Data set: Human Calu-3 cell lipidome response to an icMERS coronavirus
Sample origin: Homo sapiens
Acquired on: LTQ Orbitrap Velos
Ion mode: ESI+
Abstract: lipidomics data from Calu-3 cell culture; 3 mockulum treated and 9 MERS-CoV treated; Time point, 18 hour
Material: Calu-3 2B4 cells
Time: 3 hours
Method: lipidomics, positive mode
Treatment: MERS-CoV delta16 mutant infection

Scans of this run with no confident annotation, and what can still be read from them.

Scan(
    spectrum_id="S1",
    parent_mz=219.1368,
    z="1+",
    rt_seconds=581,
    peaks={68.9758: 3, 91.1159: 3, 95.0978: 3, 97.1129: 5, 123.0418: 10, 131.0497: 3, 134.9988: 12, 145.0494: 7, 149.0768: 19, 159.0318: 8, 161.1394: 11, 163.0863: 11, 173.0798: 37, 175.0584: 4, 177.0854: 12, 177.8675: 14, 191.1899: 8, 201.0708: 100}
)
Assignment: Ion formula C14H19O2+; adduct and structure open. A better scan would help confirm this. Some main peaks are unassigned, so the spectrum may be mixed.

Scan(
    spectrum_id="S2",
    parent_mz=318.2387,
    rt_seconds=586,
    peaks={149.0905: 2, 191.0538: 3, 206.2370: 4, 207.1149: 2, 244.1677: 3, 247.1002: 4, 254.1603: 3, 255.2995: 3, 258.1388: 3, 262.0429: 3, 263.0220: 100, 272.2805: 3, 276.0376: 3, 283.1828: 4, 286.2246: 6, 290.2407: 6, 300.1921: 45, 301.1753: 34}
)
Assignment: Ion formula C18H33NNaO2+; adduct and structure open. Another ion of the same compound would help confirm this. Some main peaks are unassigned, so the spectrum may be mixed.

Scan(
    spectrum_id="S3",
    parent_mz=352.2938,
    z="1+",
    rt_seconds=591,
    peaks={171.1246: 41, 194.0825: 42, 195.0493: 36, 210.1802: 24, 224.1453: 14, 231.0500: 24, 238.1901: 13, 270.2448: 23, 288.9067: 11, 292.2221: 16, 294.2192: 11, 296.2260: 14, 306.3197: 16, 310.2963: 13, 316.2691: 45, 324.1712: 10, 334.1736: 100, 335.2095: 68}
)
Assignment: Best ion formula, uncertain: C20H38N3O2+. A better scan would help confirm this. Some main peaks are unassigned, so the spectrum may be mixed.

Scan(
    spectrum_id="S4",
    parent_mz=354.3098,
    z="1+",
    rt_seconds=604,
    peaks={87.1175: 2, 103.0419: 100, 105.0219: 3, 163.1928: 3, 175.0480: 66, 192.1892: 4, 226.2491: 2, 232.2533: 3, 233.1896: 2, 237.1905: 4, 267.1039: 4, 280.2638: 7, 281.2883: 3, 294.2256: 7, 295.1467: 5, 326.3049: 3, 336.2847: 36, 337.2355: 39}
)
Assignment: Likely siloxane background ion. A better scan would help confirm this.

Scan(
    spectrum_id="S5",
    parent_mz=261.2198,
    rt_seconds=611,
    peaks={93.0694: (4, "C7H9+ loss of C11H20O"), 95.0850: (4, "C7H11+ loss of C11H18O"), 107.0851: (5, "C8H11+ loss of C10H18O"), 121.1009: (8, "C9H13+ loss of C9H16O"), 135.1165: (9, "C10H15+ loss of C8H14O"), 147.1165: (3, "C11H15+ loss of C7H14O"), 149.1323: (7, "C11H17+ loss of C7H12O"), 159.1165: (3, "C12H15+ loss of C6H14O"), 161.1321: (3, "C12H17+ loss of C6H12O"), 163.1478: (6, "C12H19+ loss of C6H10O"), 173.1321: (3, "C13H17+ loss of C5H12O"), 177.1634: (2, "C13H21+ loss of C5H8O"), 187.1113: 5, 201.1270: 5, 215.1426: 25, 243.1375: 14, 243.2102: (18, "C18H27+ loss of H2O"), 261.2205: (100, "precursor")}
)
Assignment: Ion formula C18H29O+; adduct and structure open.

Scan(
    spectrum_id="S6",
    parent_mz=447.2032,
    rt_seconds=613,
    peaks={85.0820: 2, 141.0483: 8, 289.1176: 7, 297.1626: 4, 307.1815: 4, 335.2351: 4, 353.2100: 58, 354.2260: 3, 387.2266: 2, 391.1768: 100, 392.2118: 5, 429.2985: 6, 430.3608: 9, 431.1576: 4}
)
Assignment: Ranked ion formulas (unconfirmed): C22H31N4O4S+ (score 0.28, explains 68%).

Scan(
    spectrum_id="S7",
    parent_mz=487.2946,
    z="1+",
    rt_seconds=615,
    peaks={319.1083: (18, "C17H20O4P+ loss of C12H24"), 375.1709: (100, "C21H28O4P+ loss of C8H16"), 431.2330: (13, "C25H36O4P+ loss of C4H8")}
)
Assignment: [M+H]+ of C29H43O4P; best candidate, uncertain: CC(C)(C)c1cc2c(c(C(C)(C)C)c1)OP(=O)(O)Oc1c(cc(C(C)(C)C)cc1C(C)(C)C)C2.
Chance of each structure for C29H43O4P [M+H]+: CC(C)(C)c1cc2c(c(C(C)(C)C)c1)OP(=O)(O)Oc1c(cc(C(C)(C)C)cc1C(C)(C)C)C2, p=0.54; CC(C)(C)c1ccc2c(C(C)(C)C)c1Cc1c(C(C)(C)C)ccc(c1C(C)(C)C)OP(=O)(O)O2, p=0.04; COP1(=O)Oc2c(cc(C(C)(C)C)cc2C(C)(C)C)-c2cc(C(C)(C)C)cc(C(C)(C)C)c2O1, p=0.04; CC(C)(C)c1cc2c(c(C(C)(C)C)c1)Cc1c(cc(C(C)(C)C)cc1C(C)(C)C)OP(=O)(O)O2, p=0.04; not listed, p=0.34

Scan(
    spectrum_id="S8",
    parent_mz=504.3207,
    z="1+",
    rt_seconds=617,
    peaks={319.1087: (7, "C17H20O4P+ loss of C12H27N"), 375.1708: (100, "C21H28O4P+ loss of C8H19N"), 431.2329: (69, "C25H36O4P+ loss of C4H11N"), 487.2960: (18, "C29H44O4P+ loss of NH3")}
)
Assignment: Best ion formula, uncertain: C29H47NO4P+.
Chance of each structure for C29H43O4P [M+NH4]+: CC(C)(C)c1cc2c(c(C(C)(C)C)c1)OP(=O)(O)Oc1c(cc(C(C)(C)C)cc1C(C)(C)C)C2, p=0.47; not listed, p=0.53

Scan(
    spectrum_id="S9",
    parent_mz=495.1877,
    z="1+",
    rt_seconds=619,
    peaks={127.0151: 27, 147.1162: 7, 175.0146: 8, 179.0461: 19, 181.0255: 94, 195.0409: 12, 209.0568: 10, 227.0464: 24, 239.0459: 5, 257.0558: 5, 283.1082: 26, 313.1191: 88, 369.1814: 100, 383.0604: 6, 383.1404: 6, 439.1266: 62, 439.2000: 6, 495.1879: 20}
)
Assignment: Ranked ion formulas (unconfirmed): C21H37O9P2+ (score 0.56, explains 92%). If right, neutral C21H36O9P2, [M+H]+. Assuming C21H37O9P2+: main product ions: 439.2000 C19H37O7P2+, 439.1266 C17H29O9P2+, 369.1814 C19H30O5P+, 313.1191 C15H22O5P+, 283.1082 C14H20O4P+, 257.0558 C11H14O5P+, 239.0459 C11H12O4P+, 227.0464 C10H12O4P+, 209.0568 C7H14O5P+, 195.0409 C6H12O5P+, 181.0255 C5H10O5P+, 179.0461 C6H12O4P+, 175.0146 C6H8O4P+, 147.1162 C11H15+, 127.0151 C2H8O4P+. Losses from the precursor: C4H8 to 439.1266.

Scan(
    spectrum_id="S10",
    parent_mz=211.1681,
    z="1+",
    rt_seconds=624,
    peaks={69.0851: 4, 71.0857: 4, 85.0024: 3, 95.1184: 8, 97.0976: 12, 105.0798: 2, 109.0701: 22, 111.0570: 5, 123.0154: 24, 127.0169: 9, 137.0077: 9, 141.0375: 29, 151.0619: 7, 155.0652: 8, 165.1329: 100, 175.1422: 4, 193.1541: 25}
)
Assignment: Ion formula C13H23O2+; adduct and structure open. A better scan would help confirm this. Some main peaks are unassigned, so the spectrum may be mixed.

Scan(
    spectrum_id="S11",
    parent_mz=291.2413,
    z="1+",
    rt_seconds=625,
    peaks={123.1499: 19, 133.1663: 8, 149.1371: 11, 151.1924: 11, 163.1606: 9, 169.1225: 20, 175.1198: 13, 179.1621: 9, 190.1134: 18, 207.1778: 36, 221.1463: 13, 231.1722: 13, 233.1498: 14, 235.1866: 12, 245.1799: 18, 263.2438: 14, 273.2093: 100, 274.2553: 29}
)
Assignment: Best ion formula, uncertain: C18H31N2O+. A better scan would help confirm this.

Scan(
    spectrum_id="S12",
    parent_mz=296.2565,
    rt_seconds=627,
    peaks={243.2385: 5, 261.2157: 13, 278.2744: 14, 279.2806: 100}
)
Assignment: Ion formula C18H34NO2+; adduct and structure open. A better scan would help confirm this. Some main peaks are unassigned, so the spectrum may be mixed.

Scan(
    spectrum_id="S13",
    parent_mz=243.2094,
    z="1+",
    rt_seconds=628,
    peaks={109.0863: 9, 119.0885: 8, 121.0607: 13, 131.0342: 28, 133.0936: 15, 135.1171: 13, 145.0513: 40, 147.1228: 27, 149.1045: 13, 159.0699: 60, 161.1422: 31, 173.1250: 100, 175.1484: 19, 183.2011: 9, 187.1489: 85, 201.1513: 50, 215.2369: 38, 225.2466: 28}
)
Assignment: Ion formula C18H27+; adduct and structure open. A better scan would help confirm this. Some main peaks are unassigned, so the spectrum may be mixed.

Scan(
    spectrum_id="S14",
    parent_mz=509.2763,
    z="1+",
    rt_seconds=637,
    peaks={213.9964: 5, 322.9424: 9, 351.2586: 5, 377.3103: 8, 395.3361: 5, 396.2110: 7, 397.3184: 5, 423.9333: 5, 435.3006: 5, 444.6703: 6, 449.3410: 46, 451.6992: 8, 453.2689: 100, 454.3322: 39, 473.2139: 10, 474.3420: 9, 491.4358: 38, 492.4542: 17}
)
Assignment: Best ion formula, uncertain: C29H43NaO4P+. Another ion of the same compound would help confirm this.

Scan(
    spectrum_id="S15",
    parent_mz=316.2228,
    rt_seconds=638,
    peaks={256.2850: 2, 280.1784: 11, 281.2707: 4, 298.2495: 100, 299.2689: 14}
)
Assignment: Ion formula C18H31NNaO2+; adduct and structure open. Another ion of the same compound would help confirm this. Some main peaks are unassigned, so the spectrum may be mixed.

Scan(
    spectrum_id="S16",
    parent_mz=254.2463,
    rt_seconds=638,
    peaks={95.0851: (3, "C7H11+ loss of C9H21NO"), 97.1006: (5, "C7H13+ loss of C9H19NO"), 100.0751: (3, "C5H10NO+ loss of C11H22"), 109.1008: (3, "C8H13+ loss of C8H19NO"), 111.1163: (3, "C8H15+ loss of C8H17NO"), 114.0909: (5, "C6H12NO+ loss of C10H20"), 121.1008: (3, "C9H13+ loss of C7H19NO"), 123.1163: (4, "C9H15+ loss of C7H17NO"), 128.1065: (4, "C7H14NO+ loss of C9H18"), 135.1164: (6, "C10H15+ loss of C6H17NO"), 142.1221: (3, "C8H16NO+ loss of C8H16"), 149.1322: 5, 156.1378: (3, "C9H18NO+ loss of C7H14"), 163.1477: 4, 170.1537: (3, "C10H20NO+ loss of C6H12"), 219.2101: (25, "C16H27+ loss of H2O + NH3"), 237.2206: (23, "C16H29O+ loss of NH3"), 254.2471: (100, "precursor")}
)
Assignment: A weak lead: FA 16:1 amide, C16H31NO, [M+H]+.

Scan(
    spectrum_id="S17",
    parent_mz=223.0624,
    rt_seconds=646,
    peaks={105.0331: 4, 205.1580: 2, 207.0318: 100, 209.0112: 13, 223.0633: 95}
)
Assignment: Likely siloxane background ion.

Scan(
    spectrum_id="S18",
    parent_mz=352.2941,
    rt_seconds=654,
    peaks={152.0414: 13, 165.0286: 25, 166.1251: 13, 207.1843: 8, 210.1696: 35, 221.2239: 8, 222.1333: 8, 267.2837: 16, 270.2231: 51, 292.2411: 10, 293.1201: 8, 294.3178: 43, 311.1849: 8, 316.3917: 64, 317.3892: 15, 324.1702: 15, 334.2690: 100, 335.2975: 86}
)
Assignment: Best ion formula, uncertain: C20H38N3O2+. A better scan would help confirm this. Some main peaks are unassigned, so the spectrum may be mixed.

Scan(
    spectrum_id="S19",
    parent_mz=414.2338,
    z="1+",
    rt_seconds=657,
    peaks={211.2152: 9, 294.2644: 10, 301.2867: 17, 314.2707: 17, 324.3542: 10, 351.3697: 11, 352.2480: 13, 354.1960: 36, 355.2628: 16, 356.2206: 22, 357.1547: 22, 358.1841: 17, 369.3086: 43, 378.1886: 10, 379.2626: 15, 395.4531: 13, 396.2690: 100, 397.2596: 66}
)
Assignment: Ion formula C21H33N3NaO4+; adduct and structure open. Another ion of the same compound would help confirm this.

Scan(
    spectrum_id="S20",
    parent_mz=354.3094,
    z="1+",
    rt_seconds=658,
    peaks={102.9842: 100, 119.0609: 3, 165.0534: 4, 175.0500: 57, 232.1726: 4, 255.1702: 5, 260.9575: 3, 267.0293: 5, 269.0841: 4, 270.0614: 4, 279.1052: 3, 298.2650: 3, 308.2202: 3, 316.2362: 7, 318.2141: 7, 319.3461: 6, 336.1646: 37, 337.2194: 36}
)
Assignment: Likely siloxane background ion. A better scan would help confirm this.

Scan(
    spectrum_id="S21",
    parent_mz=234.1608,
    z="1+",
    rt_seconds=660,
    peaks={95.0851: (5, "C7H11+ loss of C5H14ClNO"), 97.0643: (4, "C6H9O+ loss of C6H16ClN"), 97.1007: (12, "C7H13+ loss of C5H12ClNO"), 100.0752: (6, "C5H10NO+ loss of C7H15Cl"), 107.0851: (6, "C8H11+ loss of C4H14ClNO"), 109.1008: (3, "C8H13+ loss of C4H12ClNO"), 111.0801: (5, "C7H11O+ loss of C5H14ClN"), 114.0910: (9, "C6H12NO+ loss of C6H13Cl"), 121.1009: (6, "C9H13+ loss of C3H12ClNO"), 125.0958: (5, "C8H13O+ loss of C4H12ClN"), 128.1067: (6, "C7H14NO+ loss of C5H11Cl"), 135.1166: 3, 151.0321: 4, 163.1479: 29, 181.1584: 16, 198.1850: (22, "C12H24NO+ loss of HCl"), 205.1219: 3, 234.1610: (100, "precursor")}
)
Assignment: Best ion formula, uncertain: C12H25ClNO+. A better scan would help confirm this.

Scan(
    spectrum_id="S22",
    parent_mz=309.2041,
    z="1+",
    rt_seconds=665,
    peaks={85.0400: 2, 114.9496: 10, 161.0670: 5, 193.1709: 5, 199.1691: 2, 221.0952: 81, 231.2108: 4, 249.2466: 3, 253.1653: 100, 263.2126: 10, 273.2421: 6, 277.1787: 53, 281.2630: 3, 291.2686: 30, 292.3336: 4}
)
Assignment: Ion formula C18H29O4+; adduct and structure open. A better scan would help confirm this. Some main peaks are unassigned, so the spectrum may be mixed.

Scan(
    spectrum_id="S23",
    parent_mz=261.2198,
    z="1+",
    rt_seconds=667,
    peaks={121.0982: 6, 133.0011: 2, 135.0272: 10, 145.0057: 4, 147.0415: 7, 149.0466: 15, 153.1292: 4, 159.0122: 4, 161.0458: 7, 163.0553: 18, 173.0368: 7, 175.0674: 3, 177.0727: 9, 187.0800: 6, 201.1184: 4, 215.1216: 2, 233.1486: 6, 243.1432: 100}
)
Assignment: Best ion formula, uncertain: C18H29O+. A better scan would help confirm this. Some main peaks are unassigned, so the spectrum may be mixed.

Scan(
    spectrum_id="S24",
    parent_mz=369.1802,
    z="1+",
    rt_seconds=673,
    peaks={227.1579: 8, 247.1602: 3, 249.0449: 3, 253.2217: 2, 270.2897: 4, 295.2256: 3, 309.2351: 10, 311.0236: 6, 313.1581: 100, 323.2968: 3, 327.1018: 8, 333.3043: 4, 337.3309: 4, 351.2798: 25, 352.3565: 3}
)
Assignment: Best ion formula, uncertain: C21H25N2O4+. A better scan would help confirm this. Some main peaks are unassigned, so the spectrum may be mixed.

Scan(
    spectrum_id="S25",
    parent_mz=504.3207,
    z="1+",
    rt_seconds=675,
    peaks={319.1084: (7, "C17H20O4P+ loss of C12H27N"), 375.1708: (100, "C21H28O4P+ loss of C8H19N"), 431.2329: (70, "C25H36O4P+ loss of C4H11N"), 487.2957: (20, "C29H44O4P+ loss of NH3")}
)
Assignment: Best ion formula, uncertain: C29H47NO4P+.
Chance of each structure for C29H43O4P [M+NH4]+: CC(C)(C)c1cc2c(c(C(C)(C)C)c1)OP(=O)(O)Oc1c(cc(C(C)(C)C)cc1C(C)(C)C)C2, p=0.47; not listed, p=0.53
